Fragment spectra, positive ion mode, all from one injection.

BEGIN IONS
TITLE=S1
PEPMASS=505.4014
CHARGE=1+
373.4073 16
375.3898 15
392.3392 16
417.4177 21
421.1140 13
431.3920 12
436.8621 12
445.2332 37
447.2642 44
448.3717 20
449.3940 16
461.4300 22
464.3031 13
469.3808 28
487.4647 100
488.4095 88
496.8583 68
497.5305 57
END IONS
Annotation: Best ion formula, uncertain: C30H53N2O4+. This scan alone may not settle the call. Elutes at 1042 s.

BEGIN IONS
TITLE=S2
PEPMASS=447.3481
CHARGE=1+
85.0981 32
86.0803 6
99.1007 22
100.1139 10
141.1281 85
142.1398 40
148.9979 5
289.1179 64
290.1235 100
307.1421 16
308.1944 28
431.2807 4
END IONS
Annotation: Best ion formula, uncertain: C28H47O4+. This scan alone may not settle the call. Much of the strong signal is not assigned to this ion. Elutes at 1114 s.

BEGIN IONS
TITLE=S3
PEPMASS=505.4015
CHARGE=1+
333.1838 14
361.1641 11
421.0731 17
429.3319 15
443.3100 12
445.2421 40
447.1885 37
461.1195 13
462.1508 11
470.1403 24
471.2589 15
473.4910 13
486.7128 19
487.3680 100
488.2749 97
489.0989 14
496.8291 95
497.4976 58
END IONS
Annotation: Best ion formula, uncertain: C30H53N2O4+. This scan alone may not settle the call. Elutes at 1029 s.

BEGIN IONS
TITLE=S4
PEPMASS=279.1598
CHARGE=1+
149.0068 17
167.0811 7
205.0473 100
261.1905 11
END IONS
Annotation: Best ion formula, uncertain: C16H23O4+. This scan alone may not settle the call. Much of the strong signal is not assigned to this ion. Elutes at 1040 s.

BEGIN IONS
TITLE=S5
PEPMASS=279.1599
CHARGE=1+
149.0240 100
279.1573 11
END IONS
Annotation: Tentatively Dibutyl phthalate, CCCCOC(=O)c1ccccc1C(=O)OCCCC or a related isomer (C16H22O4, [M+H]+). Likely class: Benzene and substituted derivatives. (p = 0.51). Elutes at 1095 s.
Assigned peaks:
  279.1573 C16H23O4+ (precursor)
  149.0240 C8H5O3+
Candidates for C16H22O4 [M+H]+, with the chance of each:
  0.51 Dibutyl phthalate, CCCCOC(=O)c1ccccc1C(=O)OCCCC
  0.07 Diisobutyl phthalate, CC(C)COC(=O)c1ccccc1C(=O)OCC(C)C
  0.05 MEHP, CCCCC(CC)COC(=O)c1ccccc1C(=O)O
  0.37 other

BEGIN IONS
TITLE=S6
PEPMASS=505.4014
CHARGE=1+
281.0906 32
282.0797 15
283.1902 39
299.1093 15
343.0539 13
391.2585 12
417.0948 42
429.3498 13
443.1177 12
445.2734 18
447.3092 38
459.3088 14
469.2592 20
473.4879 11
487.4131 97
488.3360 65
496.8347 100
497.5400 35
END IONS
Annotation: Best ion formula, uncertain: C30H53N2O4+. This scan alone may not settle the call. Elutes at 1103 s.

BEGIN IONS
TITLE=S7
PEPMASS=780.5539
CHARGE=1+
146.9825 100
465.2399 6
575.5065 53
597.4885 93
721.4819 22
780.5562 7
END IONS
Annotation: Likely formula C42H80NO8P ([M+Na]+, ion C42H80NNaO8P+). Likely class: Glycerophospholipids. (p = 0.83). Elutes at 1124 s.
Assigned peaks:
  780.5562 C42H80NNaO8P+ (precursor)
  721.4819 C39H71NaO8P+
  465.2399 C23H39NaO6P+
  146.9825 C2H5NaO4P+

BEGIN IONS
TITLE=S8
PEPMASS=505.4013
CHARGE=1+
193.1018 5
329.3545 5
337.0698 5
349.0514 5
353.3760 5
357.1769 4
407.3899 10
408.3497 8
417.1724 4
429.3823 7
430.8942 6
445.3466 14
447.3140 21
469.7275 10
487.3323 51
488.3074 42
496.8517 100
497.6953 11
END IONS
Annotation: Best ion formula, uncertain: C30H53N2O4+. This scan alone may not settle the call. Much of the strong signal is not assigned to this ion. Elutes at 1094 s.

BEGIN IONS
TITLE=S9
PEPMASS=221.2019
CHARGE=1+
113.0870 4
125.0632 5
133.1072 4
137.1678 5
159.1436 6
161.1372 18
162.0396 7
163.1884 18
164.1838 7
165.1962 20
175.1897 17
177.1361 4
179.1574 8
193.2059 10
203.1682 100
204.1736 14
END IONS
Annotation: Mass differences fit CO to 193.2059. Candidate ion formulas, none certain: C14H25N2+, score 0.37. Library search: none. Elutes at 1035 s.

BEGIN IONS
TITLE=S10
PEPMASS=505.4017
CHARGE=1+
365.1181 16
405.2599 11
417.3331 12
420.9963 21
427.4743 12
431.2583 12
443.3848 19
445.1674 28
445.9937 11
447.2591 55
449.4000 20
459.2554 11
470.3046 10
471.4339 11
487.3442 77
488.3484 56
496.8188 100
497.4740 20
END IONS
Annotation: Best ion formula, uncertain: C30H53N2O4+. This scan alone may not settle the call. Elutes at 1065 s.

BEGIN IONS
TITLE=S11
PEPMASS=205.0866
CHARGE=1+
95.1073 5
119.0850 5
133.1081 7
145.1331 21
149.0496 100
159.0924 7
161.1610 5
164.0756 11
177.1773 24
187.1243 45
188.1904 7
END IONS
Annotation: Best ion formula, uncertain: C12H13O3+. This scan alone may not settle the call. Much of the strong signal is not assigned to this ion. Elutes at 1059 s.

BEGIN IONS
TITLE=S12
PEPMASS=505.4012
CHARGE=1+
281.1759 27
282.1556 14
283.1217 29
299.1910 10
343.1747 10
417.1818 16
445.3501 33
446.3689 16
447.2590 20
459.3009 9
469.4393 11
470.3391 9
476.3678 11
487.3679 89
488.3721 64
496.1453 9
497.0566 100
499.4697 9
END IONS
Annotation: Best ion formula, uncertain: C30H53N2O4+. Elutes at 1119 s.

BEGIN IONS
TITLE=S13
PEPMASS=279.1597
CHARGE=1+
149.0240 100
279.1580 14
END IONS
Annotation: Tentatively Dibutyl phthalate, CCCCOC(=O)c1ccccc1C(=O)OCCCC or a related isomer (C16H22O4, [M+H]+). Likely class: Benzene and substituted derivatives. (p = 0.52). Elutes at 1115 s.
Assigned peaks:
  279.1580 C16H23O4+ (precursor)
  149.0240 C8H5O3+
Candidates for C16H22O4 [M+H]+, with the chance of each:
  0.52 Dibutyl phthalate, CCCCOC(=O)c1ccccc1C(=O)OCCCC
  0.06 Diisobutyl phthalate, CC(C)COC(=O)c1ccccc1C(=O)OCC(C)C
  0.04 Octyl hydrogen phthalate, CCCCCCCCOC(=O)c1ccccc1C(=O)O
  0.38 other

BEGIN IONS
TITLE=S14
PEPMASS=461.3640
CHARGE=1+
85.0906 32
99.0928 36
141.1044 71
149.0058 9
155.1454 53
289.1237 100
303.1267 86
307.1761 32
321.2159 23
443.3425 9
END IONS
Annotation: Best ion formula, uncertain: C29H49O4+. This scan alone may not settle the call. Much of the strong signal is not assigned to this ion. Elutes at 1033 s.

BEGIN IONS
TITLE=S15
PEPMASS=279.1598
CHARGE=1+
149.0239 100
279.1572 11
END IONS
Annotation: Likely formula C16H22O4 ([M+H]+, ion C16H23O4+). Likely class: Benzene and substituted derivatives. (p = 0.77). Elutes at 1039 s.
Assigned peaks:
  279.1572 C16H23O4+ (precursor)
  149.0239 C8H5O3+
Candidates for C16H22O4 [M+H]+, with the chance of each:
  0.30 Dibutyl phthalate, CCCCOC(=O)c1ccccc1C(=O)OCCCC
  0.17 MEHP, CCCCC(CC)COC(=O)c1ccccc1C(=O)O
  0.13 Diisobutyl phthalate, CC(C)COC(=O)c1ccccc1C(=O)OCC(C)C
  0.06 Octyl hydrogen phthalate, CCCCCCCCOC(=O)c1ccccc1C(=O)O
  0.34 other

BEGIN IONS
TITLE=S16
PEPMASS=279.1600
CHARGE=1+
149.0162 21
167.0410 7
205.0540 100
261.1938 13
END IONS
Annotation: The ion is C16H23O4+. This scan alone may not settle the call. Much of the strong signal is not assigned to this ion. Elutes at 1030 s.

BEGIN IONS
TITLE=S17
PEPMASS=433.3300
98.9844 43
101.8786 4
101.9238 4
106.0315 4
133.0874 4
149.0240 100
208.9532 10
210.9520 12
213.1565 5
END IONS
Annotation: Best ion formula, uncertain: C27H45O4+. (p = 0.58). Elutes at 1060 s.
Assigned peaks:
  149.0240 C8H5O3+
Candidates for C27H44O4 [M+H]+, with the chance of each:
  0.16 2-O-decyl 1-O-nonyl benzene-1,2-dicarboxylate, CCCCCCCCCCOC(=O)c1ccccc1C(=O)OCCCCCCCCC
  0.84 other

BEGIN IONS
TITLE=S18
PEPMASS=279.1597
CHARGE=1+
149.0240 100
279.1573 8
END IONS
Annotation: Tentatively Dibutyl phthalate, CCCCOC(=O)c1ccccc1C(=O)OCCCC or a related isomer (C16H22O4, [M+H]+). Likely class: Benzene and substituted derivatives. (p = 0.51). Elutes at 1084 s.
Assigned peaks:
  279.1573 C16H23O4+ (precursor)
  149.0240 C8H5O3+
Candidates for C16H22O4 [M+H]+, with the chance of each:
  0.51 Dibutyl phthalate, CCCCOC(=O)c1ccccc1C(=O)OCCCC
  0.07 Diisobutyl phthalate, CC(C)COC(=O)c1ccccc1C(=O)OCC(C)C
  0.05 MEHP, CCCCC(CC)COC(=O)c1ccccc1C(=O)O
  0.37 other

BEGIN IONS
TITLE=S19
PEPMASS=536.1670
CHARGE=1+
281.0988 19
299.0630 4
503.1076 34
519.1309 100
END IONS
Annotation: Reads as siloxane background ion. This scan alone may not settle the call. (p = 0.93). Elutes at 1107 s.

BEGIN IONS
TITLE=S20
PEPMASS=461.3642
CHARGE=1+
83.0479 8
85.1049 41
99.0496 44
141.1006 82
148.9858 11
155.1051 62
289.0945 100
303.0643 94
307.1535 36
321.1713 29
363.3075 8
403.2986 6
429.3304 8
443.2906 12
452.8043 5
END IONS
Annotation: Best ion formula, uncertain: C29H49O4+. This scan alone may not settle the call. Much of the strong signal is not assigned to this ion. Elutes at 1055 s.

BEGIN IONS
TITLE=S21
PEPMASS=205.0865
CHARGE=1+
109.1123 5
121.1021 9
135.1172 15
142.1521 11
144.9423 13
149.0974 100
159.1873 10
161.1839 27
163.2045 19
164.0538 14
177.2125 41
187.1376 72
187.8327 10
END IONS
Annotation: Best ion formula, uncertain: C12H13O3+. This scan alone may not settle the call. Much of the strong signal is not assigned to this ion. Elutes at 1049 s.

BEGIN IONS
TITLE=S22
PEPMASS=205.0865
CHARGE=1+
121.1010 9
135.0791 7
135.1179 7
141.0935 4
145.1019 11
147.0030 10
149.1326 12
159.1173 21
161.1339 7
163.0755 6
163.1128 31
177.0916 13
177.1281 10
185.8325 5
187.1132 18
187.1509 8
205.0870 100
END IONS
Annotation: Best ion formula, uncertain: C12H13O3+. This scan alone may not settle the call. Elutes at 1048 s.

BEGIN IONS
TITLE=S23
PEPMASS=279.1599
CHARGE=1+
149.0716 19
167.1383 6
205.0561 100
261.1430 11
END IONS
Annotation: The ion is C16H23O4+. This scan alone may not settle the call. Much of the strong signal is not assigned to this ion. Elutes at 1096 s.

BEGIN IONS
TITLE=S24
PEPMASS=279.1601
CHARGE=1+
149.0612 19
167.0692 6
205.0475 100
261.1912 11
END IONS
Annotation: The ion is C16H23O4+. This scan alone may not settle the call. Much of the strong signal is not assigned to this ion. Elutes at 1066 s.

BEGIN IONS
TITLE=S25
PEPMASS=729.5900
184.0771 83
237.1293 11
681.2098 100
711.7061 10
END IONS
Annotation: Best ion formula, uncertain: C41H82N2O6P+. Much of the strong signal is not assigned to this ion. Elutes at 1109 s.

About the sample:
Source: Homo sapiens
MS platform: LTQ Velos ETD
Study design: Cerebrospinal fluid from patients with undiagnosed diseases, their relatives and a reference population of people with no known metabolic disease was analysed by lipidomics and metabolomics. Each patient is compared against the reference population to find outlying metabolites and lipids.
Method: LC-MS/MS lipidomics, positive mode
Material: cerebrospinal fluid
Clinical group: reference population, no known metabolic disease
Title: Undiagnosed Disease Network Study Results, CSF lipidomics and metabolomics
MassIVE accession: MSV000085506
